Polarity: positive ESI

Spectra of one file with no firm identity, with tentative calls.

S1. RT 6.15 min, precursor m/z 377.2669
+++ (> 20 %): 377.2668 [precursor]
++ (5–20 %): 360.3266
+ (≤ 5 %): 81.0701 [C6H9+] 95.0857 [C7H11+] 337.2720 67.0547 [C5H7+] 109.1015 [C8H13+] 72.0812 121.1015 [C9H13+] 71.0859 [C5H11+] 93.0701 [C7H9+] 90.9768 57.0705 [C4H9+] 317.2478 [C21H33O2+]
-> Tentative composition C21H38NaO4+.

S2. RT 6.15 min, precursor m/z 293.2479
+++ (> 20 %): 90.9768 81.0702 [C6H9+] 95.0857 [C7H11+] 67.0547 [C5H7+] 158.9643 109.1015 [C8H13+] 123.1172 [C9H15+]
++ (5–20 %): 293.2479 [precursor] 137.1330 [C10H17+] 121.1015 [C9H13+] 226.9518 135.1173 [C10H15+] 93.0701 [C7H9+] 69.0703 [C5H9+]
-> The ion is C19H33O2+.

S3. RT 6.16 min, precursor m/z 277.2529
+++ (> 20 %): 157.0498 81.0338 [C5H5O+] 95.0857 [C7H11+] 64.9779 81.0702 [C6H9+] 149.0238 67.0547 [C5H7+] 277.2530 [precursor] 93.0701 [C7H9+] 121.1015 [C9H13+] 109.1015 [C8H13+] 57.0705 [C4H9+] 69.0703 [C5H9+] 133.1017 [C10H13+]
-> Tentative composition C19H33O+.

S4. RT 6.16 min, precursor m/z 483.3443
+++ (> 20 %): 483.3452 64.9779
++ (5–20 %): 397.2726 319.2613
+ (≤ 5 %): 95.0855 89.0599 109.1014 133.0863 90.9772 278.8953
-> Small ions: 133.0863 C6H13O3+, 109.1014 C8H13+, 95.0855 C7H11+, 89.0599 C4H9O2+.

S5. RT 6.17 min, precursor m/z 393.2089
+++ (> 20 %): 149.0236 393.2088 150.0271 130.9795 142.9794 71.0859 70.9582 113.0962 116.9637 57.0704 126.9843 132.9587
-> Small ions: 113.0962 C7H13O+, 71.0859 C5H11+, 57.0704 C4H9+.

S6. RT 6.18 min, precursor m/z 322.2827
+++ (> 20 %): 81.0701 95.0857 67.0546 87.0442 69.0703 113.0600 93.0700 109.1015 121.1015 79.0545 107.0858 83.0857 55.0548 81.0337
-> The ion is C21H37O2+. What was isolated is the M+1 isotope of that ion.

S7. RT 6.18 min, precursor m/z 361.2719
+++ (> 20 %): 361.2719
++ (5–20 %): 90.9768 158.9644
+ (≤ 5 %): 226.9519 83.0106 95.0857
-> The ion is C21H38NaO3+. Another ion of the same compound would help confirm this.

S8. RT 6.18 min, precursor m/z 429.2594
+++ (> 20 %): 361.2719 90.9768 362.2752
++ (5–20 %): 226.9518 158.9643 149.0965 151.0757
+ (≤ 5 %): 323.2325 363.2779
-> Small ions: 151.0757 C9H11O2+, 149.0965 C10H13O+.

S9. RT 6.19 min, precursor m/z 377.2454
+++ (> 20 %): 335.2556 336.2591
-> Tentative composition C21H38KO3+. Another ion of the same compound would help confirm this.

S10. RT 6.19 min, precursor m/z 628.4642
+++ (> 20 %): 103.0392 [C4H7O3+] 89.0599 [C4H9O2+] 133.0864 [C6H13O3+] 87.0443 [C4H7O2+]
++ (5–20 %): 131.0708 [C6H11O3+] 177.1127 [C8H17O4+] 147.0657 [C6H11O4+] 429.2336 [C18H37O11+]
+ (≤ 5 %): 59.0497 175.0969
-> [M+NH4]+ of C31H62O11; a weak lead is CCCCCCCCCCCCCOCCOCCOCCOCCOCCOCCOCCOCCOCC(=O)O or something close to it.
Candidates for C31H62O11 [M+NH4]+, with the chance of each: CCCCCCCCCCCCCOCCOCCOCCOCCOCCOCCOCCOCCOCC(=O)O 0.56; not listed 0.44

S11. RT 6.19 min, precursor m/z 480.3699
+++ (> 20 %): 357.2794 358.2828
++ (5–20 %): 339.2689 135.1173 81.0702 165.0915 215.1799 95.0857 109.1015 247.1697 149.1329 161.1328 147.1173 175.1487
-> Tentative composition C28H50NO5+. Some main peaks are unassigned, so the spectrum may be mixed.

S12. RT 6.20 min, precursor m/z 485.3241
+++ (> 20 %): 485.3244 [precursor]
++ (5–20 %): 165.0914 [C10H13O2+]
+ (≤ 5 %): 187.0373 [C9H8NaO3+] 81.0702 [C6H9+] 217.1225 [C14H17O2+] 91.8897
-> [M+Na]+ of C28H46O5; a weak lead is CC(CCC(=O)OCC=CCO)C1CCC2C3CCC4CC(O)CCC4(C)C3CC(O)C12C or something close to it. Another ion of the same compound would help confirm this.

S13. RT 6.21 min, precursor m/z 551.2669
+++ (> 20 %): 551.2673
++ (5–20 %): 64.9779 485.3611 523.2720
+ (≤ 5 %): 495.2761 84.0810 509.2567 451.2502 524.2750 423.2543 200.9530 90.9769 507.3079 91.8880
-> Neutral losses: CO to 523.2720, C2H2O to 509.2567. Small ions: 84.0810 C5H10N+.

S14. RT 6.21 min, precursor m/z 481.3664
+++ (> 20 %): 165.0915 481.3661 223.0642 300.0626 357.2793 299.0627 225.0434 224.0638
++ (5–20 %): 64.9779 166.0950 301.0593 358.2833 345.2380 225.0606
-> Small ions: 165.0915 C10H13O2+.

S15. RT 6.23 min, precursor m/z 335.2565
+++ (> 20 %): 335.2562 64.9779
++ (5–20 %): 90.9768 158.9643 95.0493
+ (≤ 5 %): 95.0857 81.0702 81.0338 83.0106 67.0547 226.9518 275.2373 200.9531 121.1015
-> Tentative composition C19H36NaO3+.

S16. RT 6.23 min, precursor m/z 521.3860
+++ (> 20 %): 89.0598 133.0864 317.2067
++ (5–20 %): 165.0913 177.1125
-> Small ions: 133.0864 C6H13O3+, 89.0598 C4H9O2+. Commonly read as 133.0864 (polyethylene glycol unit), 89.0598 (polyethylene glycol unit), though other structures fit.

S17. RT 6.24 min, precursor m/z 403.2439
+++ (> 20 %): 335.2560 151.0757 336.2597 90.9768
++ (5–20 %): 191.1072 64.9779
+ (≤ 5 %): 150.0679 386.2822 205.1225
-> Ranked ion formulas (unconfirmed): C19H35N2O7+ (score 0.17, explains 65%).

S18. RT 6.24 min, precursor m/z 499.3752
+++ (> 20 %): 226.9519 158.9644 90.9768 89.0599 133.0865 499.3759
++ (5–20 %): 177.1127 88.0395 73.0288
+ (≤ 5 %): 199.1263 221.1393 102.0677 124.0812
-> The ion is C27H51N2O6+. Another ion of the same compound would help confirm this. Some main peaks are unassigned, so the spectrum may be mixed.

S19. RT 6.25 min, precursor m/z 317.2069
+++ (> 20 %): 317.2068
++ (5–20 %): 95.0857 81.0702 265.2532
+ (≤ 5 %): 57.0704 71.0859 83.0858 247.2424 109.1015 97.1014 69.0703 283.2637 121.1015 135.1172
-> Small ions: 135.1172 C10H15+, 121.1015 C9H13+, 109.1015 C8H13+, 97.1014 C7H13+, 95.0857 C7H11+, 83.0858 C6H11+, 81.0702 C6H9+, 71.0859 C5H11+, 69.0703 C5H9+, 57.0704 C4H9+.

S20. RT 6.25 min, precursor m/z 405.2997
+++ (> 20 %): 151.0758 [C9H11O2+]
++ (5–20 %): 191.1073 [C12H15O2+] 152.0791
+ (≤ 5 %): 64.9779 205.1231 387.2900
-> Likely 11'-Carboxy-gamma-chromanol, Cc1c(O)cc2c(c1C)OC(C)(CCCC(C)CCCC(C)CCC(=O)O)CC2 or a close isomer (C25H40O4, [M+H]+).
Candidates for C25H40O4 [M+H]+, with the chance of each: 11'-Carboxy-gamma-chromanol, Cc1c(O)cc2c(c1C)OC(C)(CCCC(C)CCCC(C)CCC(=O)O)CC2 0.71; not listed 0.29

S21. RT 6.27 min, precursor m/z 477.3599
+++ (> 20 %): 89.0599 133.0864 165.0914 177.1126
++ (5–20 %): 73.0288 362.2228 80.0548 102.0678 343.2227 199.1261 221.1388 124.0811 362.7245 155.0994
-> Small ions: 133.0864 C6H13O3+, 89.0599 C4H9O2+, 73.0288 C3H5O2+. Commonly read as 133.0864 (polyethylene glycol unit), 89.0599 (polyethylene glycol unit), though other structures fit.

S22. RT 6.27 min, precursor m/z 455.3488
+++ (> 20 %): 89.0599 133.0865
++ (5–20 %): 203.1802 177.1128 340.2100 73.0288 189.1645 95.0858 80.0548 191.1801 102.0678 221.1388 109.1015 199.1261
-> Small ions: 133.0865 C6H13O3+, 109.1015 C8H13+, 95.0858 C7H11+, 89.0599 C4H9O2+, 73.0288 C3H5O2+. Commonly read as 133.0865 (polyethylene glycol unit), 89.0599 (polyethylene glycol unit), though other structures fit.

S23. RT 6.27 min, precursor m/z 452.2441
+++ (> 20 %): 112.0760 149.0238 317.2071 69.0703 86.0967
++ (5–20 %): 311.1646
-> Ranked ion formulas (unconfirmed): C19H38N3O7S+ (score 0.13, explains 100%). Small ions: 112.0760 C6H10NO+, 86.0967 C5H12N+, 69.0703 C5H9+. Commonly read as 86.0967 (leucine or isoleucine immonium), though other structures fit.

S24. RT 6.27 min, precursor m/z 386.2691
+++ (> 20 %): 135.0445 [C8H7O2+] 86.0967 [C5H12N+] 313.1804 [C20H25O3+] 386.2695 [precursor]
++ (5–20 %): 161.0600 [C10H9O2+] 89.0599 136.0480 81.0702 [C6H9+] 57.0705 [C4H9+] 74.0968 [C4H12N+] 314.1837
+ (≤ 5 %): 109.1015 [C8H13+] 95.0857 [C7H11+] 133.0864
-> [M+H]+ of C24H35NO3; a weak lead is CC(C)CNC(=O)C=CCCCCCCCCC=Cc1ccc2c(c1)OCO2 or something close to it.
Candidates for C24H35NO3 [M+H]+, with the chance of each: CC(C)CNC(=O)C=CCCCCCCCCC=Cc1ccc2c(c1)OCO2 0.55; not listed 0.45

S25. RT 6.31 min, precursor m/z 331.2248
+++ (> 20 %): 331.2248 [precursor]
++ (5–20 %): 91.0544 [C7H7+]
+ (≤ 5 %): 240.2690 62.9822 58.0657 95.0857 [C7H11+] 81.0702 [C6H9+]
-> A weak lead: FA 18:3;O methyl ester, C19H32O3, [M+Na]+. Another ion of the same compound would help confirm this.

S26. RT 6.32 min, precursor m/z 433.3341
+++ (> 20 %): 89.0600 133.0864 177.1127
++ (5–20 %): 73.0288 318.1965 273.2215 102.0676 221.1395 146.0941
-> Small ions: 133.0864 C6H13O3+, 89.0600 C4H9O2+, 73.0288 C3H5O2+. Commonly read as 133.0864 (polyethylene glycol unit), 89.0600 (polyethylene glycol unit), though other structures fit.

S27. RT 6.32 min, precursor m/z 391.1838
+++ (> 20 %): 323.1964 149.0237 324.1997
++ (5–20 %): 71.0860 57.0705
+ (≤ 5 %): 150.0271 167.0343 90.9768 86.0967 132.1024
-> Small ions: 71.0860 C5H11+, 57.0705 C4H9+.

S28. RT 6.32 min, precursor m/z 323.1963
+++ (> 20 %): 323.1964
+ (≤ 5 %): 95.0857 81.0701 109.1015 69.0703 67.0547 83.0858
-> Small ions: 109.1015 C8H13+, 95.0857 C7H11+, 83.0858 C6H11+, 81.0701 C6H9+, 69.0703 C5H9+, 67.0547 C5H7+.

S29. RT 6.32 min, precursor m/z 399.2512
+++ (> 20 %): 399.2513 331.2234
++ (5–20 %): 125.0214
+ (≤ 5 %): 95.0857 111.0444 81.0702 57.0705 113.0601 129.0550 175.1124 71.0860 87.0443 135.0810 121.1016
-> Small ions: 135.0810 C9H11O+, 129.0550 C6H9O3+, 121.1016 C9H13+, 113.0601 C6H9O2+, 111.0444 C6H7O2+, 95.0857 C7H11+, 87.0443 C4H7O2+, 81.0702 C6H9+, 71.0860 C5H11+, 57.0705 C4H9+.
